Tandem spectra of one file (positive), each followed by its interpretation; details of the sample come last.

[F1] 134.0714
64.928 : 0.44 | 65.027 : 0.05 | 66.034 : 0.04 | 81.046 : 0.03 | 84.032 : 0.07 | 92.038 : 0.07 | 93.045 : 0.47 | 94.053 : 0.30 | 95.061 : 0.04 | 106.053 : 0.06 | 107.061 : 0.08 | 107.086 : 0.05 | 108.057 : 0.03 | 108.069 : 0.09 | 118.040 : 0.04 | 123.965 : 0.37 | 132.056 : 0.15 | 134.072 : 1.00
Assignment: The ion is C7H8N3+. RT 2.9 min.

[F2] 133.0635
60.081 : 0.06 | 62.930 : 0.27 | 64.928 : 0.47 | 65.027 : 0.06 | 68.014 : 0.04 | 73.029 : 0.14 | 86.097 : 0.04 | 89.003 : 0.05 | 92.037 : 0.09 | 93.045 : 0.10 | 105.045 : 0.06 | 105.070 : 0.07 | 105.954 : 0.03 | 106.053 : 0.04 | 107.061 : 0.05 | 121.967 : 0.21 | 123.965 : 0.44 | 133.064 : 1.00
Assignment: Low-mass fragments fit 105.070 C8H9+, 105.045 C6H5N2+, 93.045 C5H5N2+, 73.029 C3H5O2+. RT 2.9 min.

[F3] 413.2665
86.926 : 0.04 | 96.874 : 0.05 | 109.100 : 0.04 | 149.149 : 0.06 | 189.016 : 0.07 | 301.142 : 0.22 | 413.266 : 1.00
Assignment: [M+Na]+ of C24H38O4; a weak lead is Dioctyl Phthalate, CCCCCCCCOC(=O)c1ccccc1C(=O)OCCCCCCCC or something close to it. RT 2.9 min.
Possible structures for C24H38O4 [M+Na]+ (probability): Dioctyl Phthalate, CCCCCCCCOC(=O)c1ccccc1C(=O)OCCCCCCCC (0.49); Diisooctyl phthalate, CC(C)CCCCCOC(=O)c1ccccc1C(=O)OCCCCCC(C)C (0.10); CCCCCCC(C)OC(=O)c1ccccc1C(=O)OC(C)CCCCCC (0.05); something else (0.36)
Assigned peaks: 413.266 C24H38NaO4+ precursor; 301.142 C16H22NaO4+; 189.016 C8H6NaO4+

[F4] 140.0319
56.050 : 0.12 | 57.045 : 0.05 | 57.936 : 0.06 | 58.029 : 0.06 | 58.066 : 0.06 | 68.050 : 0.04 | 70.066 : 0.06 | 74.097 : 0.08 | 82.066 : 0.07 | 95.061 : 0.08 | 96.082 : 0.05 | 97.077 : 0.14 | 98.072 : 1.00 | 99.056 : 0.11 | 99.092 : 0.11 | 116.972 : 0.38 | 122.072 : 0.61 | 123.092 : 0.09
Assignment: Low-mass fragments fit 58.029 C2H4NO+, 56.050 C3H6N+. RT 2.9 min.

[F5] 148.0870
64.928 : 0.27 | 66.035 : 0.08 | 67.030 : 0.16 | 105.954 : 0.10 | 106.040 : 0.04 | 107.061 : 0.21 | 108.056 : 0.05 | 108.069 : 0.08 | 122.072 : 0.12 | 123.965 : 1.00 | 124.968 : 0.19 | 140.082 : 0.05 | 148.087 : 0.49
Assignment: Tentative composition C8H10N3+. Much of the strong signal is not assigned to this ion. RT 2.9 min.

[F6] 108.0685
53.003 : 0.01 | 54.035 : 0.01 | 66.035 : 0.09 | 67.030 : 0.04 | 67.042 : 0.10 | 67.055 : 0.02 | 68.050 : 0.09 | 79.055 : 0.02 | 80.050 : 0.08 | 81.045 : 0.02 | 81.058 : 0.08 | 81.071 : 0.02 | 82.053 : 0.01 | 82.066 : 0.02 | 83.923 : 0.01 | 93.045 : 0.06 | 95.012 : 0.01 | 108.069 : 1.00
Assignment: Losses from the precursor: HCN to 81.058. Low-mass fragments fit 93.045 C5H5N2+, 81.045 C4H5N2+, 80.050 C5H6N+, 79.055 C6H7+, 68.050 C4H6N+, 67.055 C5H7+, 67.030 C3H3N2+, 66.035 C4H4N+, 54.035 C3H4N+. RT 3.0 min.

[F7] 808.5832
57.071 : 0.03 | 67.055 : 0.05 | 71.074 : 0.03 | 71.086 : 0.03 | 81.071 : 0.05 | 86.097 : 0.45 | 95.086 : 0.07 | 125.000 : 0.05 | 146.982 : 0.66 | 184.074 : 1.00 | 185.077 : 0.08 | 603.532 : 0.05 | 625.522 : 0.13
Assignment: Tentative composition C44H84NNaO8P+. RT 3.1 min.
Assigned peaks: 603.532 C37H72NaO4+; 146.982 C2H5NaO4P+; 95.086 C7H11+; 86.097 C5H12N+; 81.071 C6H9+; 67.055 C5H7+

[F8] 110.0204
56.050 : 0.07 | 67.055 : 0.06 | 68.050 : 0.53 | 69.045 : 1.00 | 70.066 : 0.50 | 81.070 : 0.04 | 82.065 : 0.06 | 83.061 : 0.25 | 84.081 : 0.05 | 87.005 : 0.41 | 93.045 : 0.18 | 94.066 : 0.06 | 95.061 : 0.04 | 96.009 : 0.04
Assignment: No annotation. RT 3.1 min.

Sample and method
Instrument: Q Exactive
Run type: blank
Method: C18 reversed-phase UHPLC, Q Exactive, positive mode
Title: Lab Serum Samples - No Phree Kit 020520
Keywords: mouse, serum
Repository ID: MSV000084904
